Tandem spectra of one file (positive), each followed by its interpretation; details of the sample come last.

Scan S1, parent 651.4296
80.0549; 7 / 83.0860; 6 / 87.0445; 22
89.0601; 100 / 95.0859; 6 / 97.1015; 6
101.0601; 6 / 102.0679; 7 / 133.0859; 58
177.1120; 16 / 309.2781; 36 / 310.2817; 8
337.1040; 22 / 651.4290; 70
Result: Best ion formula, uncertain: C31H64NaO12+. This ion alone may not settle the call. Estimated probability 0.69. Elutes at 306 s.
Fragment ions: 651.4290 C31H64NaO12+ (precursor); 101.0601 C5H9O2+; 97.1015 C7H13+; 95.0859 C7H11+; 89.0601 C4H9O2+; 87.0445 C4H7O2+; 83.0860 C6H11+

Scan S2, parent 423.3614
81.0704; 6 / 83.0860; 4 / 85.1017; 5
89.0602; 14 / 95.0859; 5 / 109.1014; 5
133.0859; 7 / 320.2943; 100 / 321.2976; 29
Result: Small ions: 95.0859 C7H11+, 89.0602 C4H9O2+, 85.1017 C6H13+, 81.0704 C6H9+. Elutes at 307 s.

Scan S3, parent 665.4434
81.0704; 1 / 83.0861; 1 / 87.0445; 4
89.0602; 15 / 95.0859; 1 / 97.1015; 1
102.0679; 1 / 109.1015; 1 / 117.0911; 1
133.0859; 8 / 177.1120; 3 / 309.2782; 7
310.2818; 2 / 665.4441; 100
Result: Tentatively CCCCCCCCCCOCCOCCOCCOCCOCCOCCOCCOCCOCCOCCOCCO or a related isomer (C32H66O12, [M+Na]+). Class: Organooxygen compounds. This ion alone may not settle the call. Estimated probability 0.50. Elutes at 313 s.
Fragment ions: 665.4441 C32H66NaO12+ (precursor); 117.0911 C6H13O2+; 109.1015 C8H13+; 97.1015 C7H13+; 95.0859 C7H11+; 89.0602 C4H9O2+; 87.0445 C4H7O2+; 83.0861 C6H11+; 81.0704 C6H9+

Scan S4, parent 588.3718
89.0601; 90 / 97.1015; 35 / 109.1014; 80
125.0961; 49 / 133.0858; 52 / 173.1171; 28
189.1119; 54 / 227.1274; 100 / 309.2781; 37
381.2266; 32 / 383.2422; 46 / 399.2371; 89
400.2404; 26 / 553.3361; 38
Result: Best ion formula, uncertain: C30H54NO10+. Elutes at 316 s.
Fragment ions: 553.3361 C30H49O9+ (loss of H2O + NH3); 399.2371 C21H35O7+; 383.2422 C21H35O6+; 381.2266 C21H33O6+; 309.2781 C20H37O2+; 227.1274 C12H19O4+; 189.1119 C9H17O4+; 173.1171 C9H17O3+; 125.0961 C8H13O+; 109.1014 C8H13+; 97.1015 C7H13+; 89.0601 C4H9O2+

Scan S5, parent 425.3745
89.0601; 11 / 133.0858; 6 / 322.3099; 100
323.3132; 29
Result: Tentatively CCCCCCCCC=CCCCCCCCC(=O)NCCC[N+](C)(C)CC(=O)[O-] or a related isomer (C25H48N2O3, [M+H]+). Class: Carboxylic acids and derivatives. Estimated probability 0.63. Elutes at 317 s.
Fragment ions: 322.3099 C21H40NO+
Possible structures for C25H48N2O3 [M+H]+ (probability): 0.63 CCCCCCCCC=CCCCCCCCC(=O)NCCC[N+](C)(C)CC(=O)[O-]; 0.37 something else

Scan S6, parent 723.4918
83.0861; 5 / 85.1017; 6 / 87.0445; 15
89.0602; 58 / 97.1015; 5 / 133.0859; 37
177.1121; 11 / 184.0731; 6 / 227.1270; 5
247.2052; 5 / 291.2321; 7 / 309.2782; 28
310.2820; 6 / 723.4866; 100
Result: Small ions: 97.1015 C7H13+, 89.0602 C4H9O2+, 87.0445 C4H7O2+, 85.1017 C6H13+, 83.0861 C6H11+. Often a marker: 89.0602 (polyethylene glycol unit); isomers are possible. Elutes at 322 s.

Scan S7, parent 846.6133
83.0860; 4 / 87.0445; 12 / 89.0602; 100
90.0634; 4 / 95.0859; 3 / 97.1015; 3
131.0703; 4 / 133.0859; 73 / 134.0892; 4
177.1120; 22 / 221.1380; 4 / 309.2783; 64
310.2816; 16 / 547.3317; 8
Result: Best ion formula, uncertain: C42H88NO15+. This ion alone may not settle the call. Estimated probability 0.83. Elutes at 324 s.
Fragment ions: 547.3317 C24H51O13+; 309.2783 C20H37O2+; 89.0602 C4H9O2+; 87.0445 C4H7O2+; 83.0860 C6H11+

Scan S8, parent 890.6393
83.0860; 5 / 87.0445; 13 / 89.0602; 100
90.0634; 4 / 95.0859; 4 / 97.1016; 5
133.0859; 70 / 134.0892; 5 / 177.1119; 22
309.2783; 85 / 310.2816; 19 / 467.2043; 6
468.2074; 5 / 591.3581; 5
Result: Best ion formula, uncertain: C44H92NO16+. This ion alone may not settle the call. Estimated probability 0.61. Elutes at 324 s.
Fragment ions: 591.3581 C26H55O14+; 468.2074 C19H34NO12+; 309.2783 C20H37O2+; 97.1016 C7H13+; 95.0859 C7H11+; 89.0602 C4H9O2+; 87.0445 C4H7O2+; 83.0860 C6H11+

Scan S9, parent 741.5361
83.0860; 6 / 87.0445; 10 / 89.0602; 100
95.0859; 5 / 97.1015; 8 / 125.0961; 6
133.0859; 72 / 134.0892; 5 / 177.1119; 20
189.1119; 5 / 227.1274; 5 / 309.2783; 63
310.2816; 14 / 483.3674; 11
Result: Best ion formula, uncertain: C38H77O13+. This ion alone may not settle the call. Estimated probability 0.57. Elutes at 325 s.
Fragment ions: 309.2783 C20H37O2+; 227.1274 C12H19O4+; 189.1119 C9H17O4+; 125.0961 C8H13O+; 97.1015 C7H13+; 95.0859 C7H11+; 89.0602 C4H9O2+; 87.0445 C4H7O2+; 83.0860 C6H11+

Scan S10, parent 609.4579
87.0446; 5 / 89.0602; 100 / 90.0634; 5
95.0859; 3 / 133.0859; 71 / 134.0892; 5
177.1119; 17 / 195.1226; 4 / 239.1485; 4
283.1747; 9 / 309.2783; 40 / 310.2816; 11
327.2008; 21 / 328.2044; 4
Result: Best ion formula, uncertain: C32H65O10+. This ion alone may not settle the call. Estimated probability 0.85. Elutes at 326 s.
Fragment ions: 327.2008 C14H31O8+; 309.2783 C20H37O2+; 283.1747 C12H27O7+; 239.1485 C10H23O6+; 89.0602 C4H9O2+; 87.0446 C4H7O2+

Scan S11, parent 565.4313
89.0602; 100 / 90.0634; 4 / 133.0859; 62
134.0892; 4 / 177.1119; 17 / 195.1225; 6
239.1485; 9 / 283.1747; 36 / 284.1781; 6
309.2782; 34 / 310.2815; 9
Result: Ion C30H61O9+, likely [M+H]+ of C30H60O9; structure open. Estimated probability 0.73. Elutes at 327 s.
Fragment ions: 309.2782 C20H37O2+; 283.1747 C12H27O7+; 239.1485 C10H23O6+; 195.1225 C8H19O5+; 89.0602 C4H9O2+
Possible structures for C30H60O9 [M+H]+ (probability): 0.16 CCCCCCC(O)CCCCCCCCCCC(=O)OCCOCCOCCOCCOCCOCCO (in silico); 0.84 something else

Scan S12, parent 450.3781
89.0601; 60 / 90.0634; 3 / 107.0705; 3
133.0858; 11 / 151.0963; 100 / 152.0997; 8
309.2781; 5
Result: Ion C24H52NO6+, likely [M+NH4]+ of C24H48O6; structure open. Estimated probability 0.80. Elutes at 328 s.
Fragment ions: 151.0963 C6H15O4+
Possible structures for C24H48O6 [M+NH4]+ (probability): 0.14 CCCCCCC(O)CCCCCCCCCCC(=O)OCCOCCOCCO (in silico); 0.86 something else

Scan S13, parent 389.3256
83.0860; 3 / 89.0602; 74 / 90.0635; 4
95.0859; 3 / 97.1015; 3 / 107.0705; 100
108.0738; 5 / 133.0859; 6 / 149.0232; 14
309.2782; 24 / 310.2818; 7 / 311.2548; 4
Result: Tentatively 2-(2-hydroxyethoxy)ethyl 12-hydroxyoctadecanoate, CCCCCCC(O)CCCCCCCCCCC(=O)OCCOCCO or a related isomer (C22H44O5, [M+H]+). Class: Fatty Acyls. Estimated probability 0.50. Elutes at 328 s.
Fragment ions: 309.2782 C20H37O2+ (loss of C2H8O3); 107.0705 C4H11O3+
Possible structures for C22H44O5 [M+H]+ (probability): 0.30 2-(2-hydroxyethoxy)ethyl 12-hydroxyoctadecanoate, CCCCCCC(O)CCCCCCCCCCC(=O)OCCOCCO; 0.03 CCCCCCCCC(O)CCCCCCCCC(=O)OCCOCCO (in silico); 0.67 something else

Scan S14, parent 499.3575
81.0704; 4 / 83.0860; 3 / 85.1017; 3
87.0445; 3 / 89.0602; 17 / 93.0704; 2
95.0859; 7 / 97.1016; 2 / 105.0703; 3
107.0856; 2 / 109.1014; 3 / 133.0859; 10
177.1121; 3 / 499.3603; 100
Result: Best ion formula, uncertain: C26H52NaO7+. This ion alone may not settle the call. Estimated probability 0.64. Elutes at 330 s.
Fragment ions: 499.3603 C26H52NaO7+ (precursor); 109.1014 C8H13+; 107.0856 C8H11+; 105.0703 C8H9+; 97.1016 C7H13+; 95.0859 C7H11+; 93.0704 C7H9+; 87.0445 C4H7O2+; 85.1017 C6H13+; 83.0860 C6H11+; 81.0704 C6H9+

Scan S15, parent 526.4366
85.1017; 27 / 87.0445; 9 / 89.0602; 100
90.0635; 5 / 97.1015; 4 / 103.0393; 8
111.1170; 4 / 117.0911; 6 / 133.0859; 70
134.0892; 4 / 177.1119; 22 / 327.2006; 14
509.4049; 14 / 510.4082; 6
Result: Small ions: 117.0911 C6H13O2+, 103.0393 C4H7O3+, 89.0602 C4H9O2+, 87.0445 C4H7O2+, 85.1017 C6H13+. Often a marker: 89.0602 (polyethylene glycol unit); isomers are possible. Elutes at 332 s.

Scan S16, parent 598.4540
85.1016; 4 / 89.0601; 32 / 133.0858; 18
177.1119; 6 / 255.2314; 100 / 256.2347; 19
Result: [M+NH4]+ of C30H60O10; probably CCCCCCCCCCCCCC(=O)OCCOCCOCCOCCOCCOCCOCCOCCO or a near isomer. Class: Fatty Acyls. Estimated probability 0.73. Elutes at 338 s.
Fragment ions: 255.2314 C16H31O2+; 89.0601 C4H9O2+
Possible structures for C30H60O10 [M+NH4]+ (probability): 0.73 CCCCCCCCCCCCCC(=O)OCCOCCOCCOCCOCCOCCOCCOCCO; 0.27 something else

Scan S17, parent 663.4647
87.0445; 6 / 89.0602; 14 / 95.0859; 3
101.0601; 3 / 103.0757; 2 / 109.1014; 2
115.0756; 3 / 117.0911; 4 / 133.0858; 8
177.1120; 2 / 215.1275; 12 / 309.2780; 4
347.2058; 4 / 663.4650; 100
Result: Tentatively C13-Alcohol-10-ethoxylate, CCCCCCCCCCCCCOCCOCCOCCOCCOCCOCCOCCOCCOCCOCCO or a related isomer (C33H68O11, [M+Na]+). This ion alone may not settle the call. Estimated probability 0.51. Elutes at 340 s.
Fragment ions: 663.4650 C33H68NaO11+ (precursor); 215.1275 C11H19O4+; 117.0911 C6H13O2+; 115.0756 C6H11O2+; 109.1014 C8H13+; 103.0757 C5H11O2+; 101.0601 C5H9O2+; 95.0859 C7H11+; 89.0602 C4H9O2+; 87.0445 C4H7O2+

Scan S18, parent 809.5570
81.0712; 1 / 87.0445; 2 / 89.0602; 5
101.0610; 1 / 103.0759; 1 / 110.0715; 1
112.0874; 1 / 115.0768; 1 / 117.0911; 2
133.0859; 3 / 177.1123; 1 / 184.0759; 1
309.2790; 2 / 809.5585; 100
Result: Ion C40H82NaO14+, likely [M+Na]+ of C40H82O14; structure open. This ion alone may not settle the call. Estimated probability 0.86. Elutes at 344 s.
Fragment ions: 809.5585 C40H82NaO14+ (precursor); 309.2790 C20H37O2+; 117.0911 C6H13O2+; 103.0759 C5H11O2+; 89.0602 C4H9O2+; 87.0445 C4H7O2+

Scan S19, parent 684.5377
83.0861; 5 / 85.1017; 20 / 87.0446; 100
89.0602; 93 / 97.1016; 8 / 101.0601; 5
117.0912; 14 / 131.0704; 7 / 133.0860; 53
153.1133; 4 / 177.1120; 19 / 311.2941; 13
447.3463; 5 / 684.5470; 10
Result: Small ions: 131.0704 C6H11O3+, 117.0912 C6H13O2+, 97.1016 C7H13+, 89.0602 C4H9O2+, 87.0446 C4H7O2+, 85.1017 C6H13+, 83.0861 C6H11+. Often a marker: 89.0602 (polyethylene glycol unit); isomers are possible. Ranked ion formulas (unconfirmed): C39H74NO8+, score 0.29. Elutes at 360 s.

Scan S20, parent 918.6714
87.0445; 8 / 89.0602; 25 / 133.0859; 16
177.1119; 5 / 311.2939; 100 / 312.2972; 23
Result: [M+NH4]+ of C46H92O16; probably CCCCCCCCCCCCCCCCCC(=O)OCCOCCOCCOCCOCCOCCOCCOCCOCCOCCOCCOCCOCCOCCO or a near isomer. Class: Fatty Acyls. Estimated probability 0.70. Elutes at 361 s.
Fragment ions: 311.2939 C20H39O2+; 89.0602 C4H9O2+; 87.0445 C4H7O2+
Possible structures for C46H92O16 [M+NH4]+ (probability): 0.70 CCCCCCCCCCCCCCCCCC(=O)OCCOCCOCCOCCOCCOCCOCCOCCOCCOCCOCCOCCOCCOCCO; 0.30 something else

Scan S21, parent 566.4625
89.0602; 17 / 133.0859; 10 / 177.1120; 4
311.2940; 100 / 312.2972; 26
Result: [M+NH4]+ of C30H60O8; probably CCCCCCCCCCCCCCCCCC(=O)OCCOCCOCCOCCOCCOCCO or a near isomer. Class: Fatty Acyls. Estimated probability 0.71. Elutes at 365 s.
Fragment ions: 311.2940 C20H39O2+
Possible structures for C30H60O8 [M+NH4]+ (probability): 0.71 CCCCCCCCCCCCCCCCCC(=O)OCCOCCOCCOCCOCCOCCO; 0.29 something else

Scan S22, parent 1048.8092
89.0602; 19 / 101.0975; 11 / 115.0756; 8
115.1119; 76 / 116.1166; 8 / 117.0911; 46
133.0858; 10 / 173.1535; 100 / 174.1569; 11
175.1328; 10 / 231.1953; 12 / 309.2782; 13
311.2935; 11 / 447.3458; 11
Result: Small ions: 117.0911 C6H13O2+, 115.1119 C7H15O+, 115.0756 C6H11O2+, 89.0602 C4H9O2+. Often a marker: 89.0602 (polyethylene glycol unit); isomers are possible. Elutes at 368 s.

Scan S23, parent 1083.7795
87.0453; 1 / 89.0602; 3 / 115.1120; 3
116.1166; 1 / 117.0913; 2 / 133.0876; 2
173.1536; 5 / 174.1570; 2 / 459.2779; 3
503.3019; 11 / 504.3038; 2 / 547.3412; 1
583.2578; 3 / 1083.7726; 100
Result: Small ions: 117.0913 C6H13O2+, 115.1120 C7H15O+, 89.0602 C4H9O2+. Often a marker: 89.0602 (polyethylene glycol unit); isomers are possible. Elutes at 376 s.

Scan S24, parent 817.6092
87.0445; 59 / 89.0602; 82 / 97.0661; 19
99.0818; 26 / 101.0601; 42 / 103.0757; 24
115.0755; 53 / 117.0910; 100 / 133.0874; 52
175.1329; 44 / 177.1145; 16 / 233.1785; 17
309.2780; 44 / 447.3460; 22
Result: Small ions: 115.0755 C6H11O2+, 103.0757 C5H11O2+, 101.0601 C5H9O2+, 89.0602 C4H9O2+, 87.0445 C4H7O2+. Often a marker: 89.0602 (polyethylene glycol unit); isomers are possible. Elutes at 409 s.

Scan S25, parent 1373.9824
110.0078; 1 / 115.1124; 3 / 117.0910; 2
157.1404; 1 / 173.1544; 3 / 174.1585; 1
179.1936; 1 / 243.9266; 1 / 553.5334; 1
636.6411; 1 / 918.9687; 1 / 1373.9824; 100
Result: Small ions: 173.1544 C10H21O2+, 115.1124 C7H15O+. Elutes at 436 s.

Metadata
Source given for the study: environmental samples
Mass spectrometer: Q Exactive
Study design: Samples were analyzed by untargeted data-dependent MS/MS to profile the chemicals of the indoor habitat. The runs include blanks and a QC, and no treatment comparison is designed.
Setting: roommates apartment
Material: surface swab
Extract: 50% ethanol swab
Dataset: MS Human Habitat Group 4
